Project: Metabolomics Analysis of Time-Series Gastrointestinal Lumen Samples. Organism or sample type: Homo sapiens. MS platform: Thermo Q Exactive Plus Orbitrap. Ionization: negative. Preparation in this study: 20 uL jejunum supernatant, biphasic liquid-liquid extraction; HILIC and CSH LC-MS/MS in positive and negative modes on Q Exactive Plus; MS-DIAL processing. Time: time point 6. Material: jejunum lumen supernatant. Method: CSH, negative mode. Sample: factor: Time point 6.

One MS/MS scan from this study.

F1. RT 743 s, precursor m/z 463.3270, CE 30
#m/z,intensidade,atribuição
403.305,1.00,C22H43O6- loss of C2H4O2
217.002,0.21,
133.111,0.17,
327.679,0.15,
197.997,0.14,
173.960,0.13,
Annotation?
Tentative composition C24H47O8-. A better scan would help confirm this. (p = 0.86).
Chance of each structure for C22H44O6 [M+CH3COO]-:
  0.22 2-hexadecoxy-6-(hydroxymethyl)oxane-3,4,5-triol, CCCCCCCCCCCCCCCCOC1OC(CO)C(O)C(O)C1O
  0.78 something else
